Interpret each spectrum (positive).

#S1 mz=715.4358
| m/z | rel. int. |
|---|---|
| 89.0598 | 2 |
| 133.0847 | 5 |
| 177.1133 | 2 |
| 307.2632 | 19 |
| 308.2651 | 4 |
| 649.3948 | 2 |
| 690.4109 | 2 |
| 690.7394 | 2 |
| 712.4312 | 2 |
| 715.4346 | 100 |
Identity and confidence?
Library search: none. No formula scored well. Fragments with one fitting formula: 89.0598 C4H9O2+. Retention 392 s.

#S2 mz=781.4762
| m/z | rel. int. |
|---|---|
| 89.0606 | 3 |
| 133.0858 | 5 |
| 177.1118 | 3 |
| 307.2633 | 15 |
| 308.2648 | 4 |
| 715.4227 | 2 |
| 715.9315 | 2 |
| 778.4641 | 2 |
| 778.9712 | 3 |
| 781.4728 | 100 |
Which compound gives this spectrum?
Best ion formula, uncertain: C42H69O13+. This scan alone may not settle the call. Retention 393 s.
Assigned peaks: 781.4728 C42H69O13+ precursor; 307.2633 C20H35O2+; 177.1118 C8H17O4+; 133.0858 C6H13O3+; 89.0606 C4H9O2+
Chance of each structure for C42H68O13 [M+H]+: Saikosaponin A, CC1OC(OC2CCC3(C)C(CCC4(C)C3C=CC35OCC6(CCC(C)(C)CC63)C(O)CC45C)C2(C)CO)C(O)C(OC2OC(CO)C(O)C(O)C2O)C1O (30%); something else (70%)

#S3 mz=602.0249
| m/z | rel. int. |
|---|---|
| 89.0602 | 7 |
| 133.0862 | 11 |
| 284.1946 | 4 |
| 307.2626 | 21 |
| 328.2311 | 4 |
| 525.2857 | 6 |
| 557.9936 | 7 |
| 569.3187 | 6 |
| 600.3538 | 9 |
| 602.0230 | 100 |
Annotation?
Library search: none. No formula scored well. Fragments with one fitting formula: 133.0862 C6H13O3+, 89.0602 C4H9O2+. Possible markers: 133.0862 (polyethylene glycol unit), 89.0602 (polyethylene glycol unit). Retention 393 s.

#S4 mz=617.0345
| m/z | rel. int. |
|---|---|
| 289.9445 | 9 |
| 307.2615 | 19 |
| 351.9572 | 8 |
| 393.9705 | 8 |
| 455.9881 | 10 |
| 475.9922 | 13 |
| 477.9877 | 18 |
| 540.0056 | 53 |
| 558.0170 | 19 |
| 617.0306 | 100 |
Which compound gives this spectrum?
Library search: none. No formula scored well. Retention 393 s.

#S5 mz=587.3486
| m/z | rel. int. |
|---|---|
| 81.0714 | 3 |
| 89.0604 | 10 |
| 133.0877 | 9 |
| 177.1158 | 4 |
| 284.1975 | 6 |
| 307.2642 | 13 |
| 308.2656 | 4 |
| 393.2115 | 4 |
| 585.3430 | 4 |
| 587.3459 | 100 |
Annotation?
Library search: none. No formula scored well. Retention 394 s.

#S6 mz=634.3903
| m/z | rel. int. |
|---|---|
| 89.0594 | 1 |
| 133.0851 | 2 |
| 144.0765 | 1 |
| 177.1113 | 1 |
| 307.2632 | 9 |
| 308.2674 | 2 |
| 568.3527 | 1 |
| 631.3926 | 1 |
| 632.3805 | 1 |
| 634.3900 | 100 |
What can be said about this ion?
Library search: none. No formula scored well. Fragments with one fitting formula: 144.0765 C5H10N3O2+, 89.0594 C4H9O2+. Retention 403 s.

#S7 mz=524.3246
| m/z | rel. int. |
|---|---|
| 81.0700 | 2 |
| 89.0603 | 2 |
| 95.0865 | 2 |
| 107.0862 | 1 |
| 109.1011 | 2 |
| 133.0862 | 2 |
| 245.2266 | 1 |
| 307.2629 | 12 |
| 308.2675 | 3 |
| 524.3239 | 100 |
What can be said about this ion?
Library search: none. No formula scored well. Fragments with one fitting formula: 133.0862 C6H13O3+, 109.1011 C8H13+, 81.0700 C6H9+. Possible markers: 133.0862 (polyethylene glycol unit). Retention 405 s.

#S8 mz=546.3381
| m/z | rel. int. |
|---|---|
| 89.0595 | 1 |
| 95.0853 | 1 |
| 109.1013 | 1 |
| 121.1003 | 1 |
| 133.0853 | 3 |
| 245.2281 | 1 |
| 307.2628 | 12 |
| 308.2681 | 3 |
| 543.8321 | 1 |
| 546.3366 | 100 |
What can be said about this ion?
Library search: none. No formula scored well. Fragments with one fitting formula: 109.1013 C8H13+, 95.0853 C7H11+, 89.0595 C4H9O2+. Retention 405 s.

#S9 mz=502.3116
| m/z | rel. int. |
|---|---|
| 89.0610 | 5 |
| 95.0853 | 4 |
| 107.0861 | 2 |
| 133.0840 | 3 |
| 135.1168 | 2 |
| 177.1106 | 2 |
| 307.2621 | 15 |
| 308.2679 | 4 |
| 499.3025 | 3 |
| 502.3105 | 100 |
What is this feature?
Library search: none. No formula scored well. Fragments with one fitting formula: 135.1168 C10H15+, 107.0861 C8H11+, 95.0853 C7H11+. Retention 405 s.

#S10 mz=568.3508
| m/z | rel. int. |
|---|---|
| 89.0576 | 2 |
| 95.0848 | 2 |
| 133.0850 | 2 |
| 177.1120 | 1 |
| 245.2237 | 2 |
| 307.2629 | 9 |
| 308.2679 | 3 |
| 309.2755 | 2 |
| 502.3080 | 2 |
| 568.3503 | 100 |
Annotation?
Best ion formula, uncertain: C30H50NO9+. The call may need more than this one scan. Retention 405 s.

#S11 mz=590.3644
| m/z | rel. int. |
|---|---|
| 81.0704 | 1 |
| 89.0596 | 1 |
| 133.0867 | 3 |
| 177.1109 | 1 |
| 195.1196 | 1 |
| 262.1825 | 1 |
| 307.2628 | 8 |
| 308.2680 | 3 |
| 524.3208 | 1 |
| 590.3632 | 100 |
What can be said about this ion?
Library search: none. No formula scored well. Fragments with one fitting formula: 89.0596 C4H9O2+, 81.0704 C6H9+. Retention 406 s.

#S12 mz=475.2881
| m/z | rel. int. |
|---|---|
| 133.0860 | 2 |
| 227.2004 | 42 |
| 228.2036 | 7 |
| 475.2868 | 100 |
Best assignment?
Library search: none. Formula candidates: C28H43O4S+, score 0.22. Retention 413 s.

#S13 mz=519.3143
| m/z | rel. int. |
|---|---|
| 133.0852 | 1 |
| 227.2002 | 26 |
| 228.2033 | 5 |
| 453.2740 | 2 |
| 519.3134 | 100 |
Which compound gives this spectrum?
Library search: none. Formula candidates: C30H47O5S+, score 0.11. Retention 413 s.

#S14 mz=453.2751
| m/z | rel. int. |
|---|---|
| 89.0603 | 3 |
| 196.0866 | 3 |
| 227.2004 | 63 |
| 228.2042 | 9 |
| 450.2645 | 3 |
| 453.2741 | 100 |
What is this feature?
[M+H]+ of C27H36N2O4; best candidate, uncertain: Repaglinide, CCOc1cc(CC(=O)NC(CC(C)C)c2ccccc2N2CCCCC2)ccc1C(=O)O. This scan alone may not settle the call. Retention 415 s.
Assigned peaks: 453.2741 C27H37N2O4+ precursor; 227.2004 C14H27O2+
Chance of each structure for C27H36N2O4 [M+H]+: Repaglinide, CCOc1cc(CC(=O)NC(CC(C)C)c2ccccc2N2CCCCC2)ccc1C(=O)O (56%); something else (44%)

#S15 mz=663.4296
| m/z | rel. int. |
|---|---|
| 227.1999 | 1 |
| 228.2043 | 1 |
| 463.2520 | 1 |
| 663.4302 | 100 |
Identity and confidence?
Tentatively CCCCCCCCCCCC(=O)OCCOCCOCCOCCOCCOCCOCCOCCOCCOCCO or a related isomer (C32H64O12, [M+Na]+). Retention 416 s.
Assigned peaks: 663.4302 C32H64NaO12+ precursor; 463.2520 C20H40NaO10+; 227.1999 C14H27O2+
Chance of each structure for C32H64O12 [M+Na]+: CCCCCCCCCCCC(=O)OCCOCCOCCOCCOCCOCCOCCOCCOCCOCCO (63%); something else (37%)

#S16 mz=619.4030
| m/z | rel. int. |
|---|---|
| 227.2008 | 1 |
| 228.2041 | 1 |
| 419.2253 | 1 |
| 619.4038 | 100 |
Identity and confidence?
Tentatively CCCCCCCCCCCC(=O)OCCOCCOCCOCCOCCOCCOCCOCCOCCO or a related isomer (C30H60O11, [M+Na]+). Retention 416 s.
Assigned peaks: 619.4038 C30H60NaO11+ precursor; 419.2253 C18H36NaO9+; 227.2008 C14H27O2+
Chance of each structure for C30H60O11 [M+Na]+: CCCCCCCCCCCC(=O)OCCOCCOCCOCCOCCOCCOCCOCCOCCO (51%); something else (49%)

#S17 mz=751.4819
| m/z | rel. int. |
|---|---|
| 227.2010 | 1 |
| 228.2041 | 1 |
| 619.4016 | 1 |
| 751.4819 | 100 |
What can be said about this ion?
Best ion formula, uncertain: C36H72NaO14+. Retention 416 s.
Assigned peaks: 751.4819 C36H72NaO14+ precursor; 619.4016 C30H60NaO11+ (C6H12O3 lost); 227.2010 C14H27O2+
Chance of each structure for C36H72O14 [M+Na]+: CCCCCCCCCCCC(=O)OCCOCCOCCOCCOCCOCCOCCOCCOCCOCCOCCOCCO (26%); something else (74%)

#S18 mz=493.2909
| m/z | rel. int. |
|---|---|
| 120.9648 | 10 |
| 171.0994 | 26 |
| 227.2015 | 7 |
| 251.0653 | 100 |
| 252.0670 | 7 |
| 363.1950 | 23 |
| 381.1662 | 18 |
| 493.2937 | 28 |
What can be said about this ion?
C22H47NaO8P+; most likely C22H47O8P as [M+Na]+. No structure assigned. Retention 422 s.
Assigned peaks: 493.2937 C22H47NaO8P+ precursor; 251.0653 C7H17NaO6P+; 171.0994 C7H16NaO3+

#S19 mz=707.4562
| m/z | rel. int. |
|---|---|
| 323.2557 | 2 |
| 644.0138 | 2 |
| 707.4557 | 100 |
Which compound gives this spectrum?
Tentatively CCCCCCCCCCCC(=O)OCCOCCOCCOCCOCCOCCOCCOCCOCCOCCOCCO or a related isomer (C34H68O13, [M+Na]+). This scan alone may not settle the call. Retention 423 s.
Assigned peaks: 707.4557 C34H68NaO13+ precursor; 323.2557 C18H36NaO3+
Chance of each structure for C34H68O13 [M+Na]+: CCCCCCCCCCCC(=O)OCCOCCOCCOCCOCCOCCOCCOCCOCCOCCOCCO (65%); something else (35%)

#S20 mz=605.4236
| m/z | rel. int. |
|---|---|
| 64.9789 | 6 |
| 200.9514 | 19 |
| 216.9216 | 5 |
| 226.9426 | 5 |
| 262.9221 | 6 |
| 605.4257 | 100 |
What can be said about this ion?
Best ion formula, uncertain: C30H62NaO10+. This ion alone may not settle the call. Retention 437 s.

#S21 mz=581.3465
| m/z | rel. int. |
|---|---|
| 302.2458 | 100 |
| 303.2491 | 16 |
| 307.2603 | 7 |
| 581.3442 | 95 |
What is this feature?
Best ion formula, uncertain: C33H50NaO7+. This scan alone may not settle the call. Retention 447 s.
Assigned peaks: 581.3442 C33H50NaO7+ precursor; 307.2603 C18H36NaO2+

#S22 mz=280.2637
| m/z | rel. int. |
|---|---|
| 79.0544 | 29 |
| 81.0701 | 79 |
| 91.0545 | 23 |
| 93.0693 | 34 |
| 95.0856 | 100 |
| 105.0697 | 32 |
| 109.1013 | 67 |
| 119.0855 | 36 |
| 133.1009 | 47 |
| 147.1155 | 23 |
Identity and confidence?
A weak lead: FA 18:2 amide, C18H33NO, [M+H]+. Retention 448 s.
Assigned peaks: 133.1009 C10H13+ (C8H21NO lost); 119.0855 C9H11+ (C9H23NO lost); 109.1013 C8H13+ (C10H21NO lost); 105.0697 C8H9+ (C10H25NO lost); 95.0856 C7H11+ (C11H23NO lost); 93.0693 C7H9+ (C11H25NO lost); 91.0545 C7H7+ (C11H27NO lost); 81.0701 C6H9+ (C12H25NO lost); 79.0544 C6H7+

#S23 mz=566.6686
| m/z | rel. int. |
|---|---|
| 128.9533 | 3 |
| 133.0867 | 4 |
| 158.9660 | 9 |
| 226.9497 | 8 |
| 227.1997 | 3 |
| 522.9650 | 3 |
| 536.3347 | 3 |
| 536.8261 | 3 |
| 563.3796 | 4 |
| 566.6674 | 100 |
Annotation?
Reads as inorganic or metal-containing ion. Retention 450 s.

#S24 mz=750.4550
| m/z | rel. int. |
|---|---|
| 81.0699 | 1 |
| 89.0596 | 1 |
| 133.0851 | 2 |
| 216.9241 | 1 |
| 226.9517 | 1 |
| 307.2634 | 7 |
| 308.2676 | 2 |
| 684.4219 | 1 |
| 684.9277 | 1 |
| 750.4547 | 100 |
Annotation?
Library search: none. No formula scored well. Fragments with one fitting formula: 89.0596 C4H9O2+, 81.0699 C6H9+. Possible markers: 89.0596 (polyethylene glycol unit). Retention 451 s.

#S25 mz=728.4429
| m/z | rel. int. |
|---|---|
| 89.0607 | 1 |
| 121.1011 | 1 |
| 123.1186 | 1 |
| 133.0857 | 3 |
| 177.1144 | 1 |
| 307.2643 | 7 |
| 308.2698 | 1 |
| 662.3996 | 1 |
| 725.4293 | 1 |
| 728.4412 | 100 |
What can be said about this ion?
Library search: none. No formula scored well. Fragments with one fitting formula: 133.0857 C6H13O3+, 121.1011 C9H13+. Possible markers: 133.0857 (polyethylene glycol unit). Retention 452 s.

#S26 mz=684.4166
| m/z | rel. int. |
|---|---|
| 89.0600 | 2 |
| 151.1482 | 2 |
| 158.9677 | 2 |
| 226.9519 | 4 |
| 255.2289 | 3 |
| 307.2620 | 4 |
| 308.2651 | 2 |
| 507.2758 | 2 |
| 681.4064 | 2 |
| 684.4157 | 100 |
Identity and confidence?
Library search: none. No formula scored well. Fragments with one fitting formula: 151.1482 C11H19+, 89.0600 C4H9O2+. Possible markers: 89.0600 (polyethylene glycol unit). Retention 453 s.

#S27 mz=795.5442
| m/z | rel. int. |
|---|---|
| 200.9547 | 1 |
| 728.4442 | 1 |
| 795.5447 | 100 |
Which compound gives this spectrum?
Best ion formula, uncertain: C39H80NaO14+. This ion alone may not settle the call. Retention 458 s.

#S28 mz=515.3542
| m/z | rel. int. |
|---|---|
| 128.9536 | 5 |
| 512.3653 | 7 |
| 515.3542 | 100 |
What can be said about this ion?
Best ion formula, uncertain: C26H52NaO8+. This scan alone may not settle the call. Retention 460 s.

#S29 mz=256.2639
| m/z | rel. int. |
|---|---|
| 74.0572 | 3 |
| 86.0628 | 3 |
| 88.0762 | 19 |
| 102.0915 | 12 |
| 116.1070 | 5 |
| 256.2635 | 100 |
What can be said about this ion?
Tentatively Palmitamide, CCCCCCCCCCCCCCCC(N)=O or a related isomer (C16H33NO, [M+H]+). Retention 468 s.
Assigned peaks: 256.2635 C16H34NO+ precursor; 116.1070 C6H14NO+ (C10H20 lost); 102.0915 C5H12NO+ (C11H22 lost); 88.0762 C4H10NO+ (C12H24 lost)
Chance of each structure for C16H33NO [M+H]+: Palmitamide, CCCCCCCCCCCCCCCC(N)=O (36%); something else (64%)

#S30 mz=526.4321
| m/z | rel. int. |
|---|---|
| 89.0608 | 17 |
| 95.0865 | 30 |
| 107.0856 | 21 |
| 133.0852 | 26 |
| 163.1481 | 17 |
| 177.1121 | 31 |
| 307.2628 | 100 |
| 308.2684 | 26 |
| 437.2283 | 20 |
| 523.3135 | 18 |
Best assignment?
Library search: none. No formula scored well. Fragments with one fitting formula: 163.1481 C12H19+, 107.0856 C8H11+. Retention 470 s.

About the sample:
Source given for the study: Marine Sediment
MS platform: impact
Study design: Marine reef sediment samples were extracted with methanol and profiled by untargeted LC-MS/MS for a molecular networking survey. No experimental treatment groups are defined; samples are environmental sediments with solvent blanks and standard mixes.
Sample: extract: 50% methanol; method: C18 RP-UHPLC, positive mode, Bruker maXis Impact; material: marine reef sediment
Study: SEED Sediment Samples Dec 2018
Tags: Marine Sediment, Reef, Soil
MassIVE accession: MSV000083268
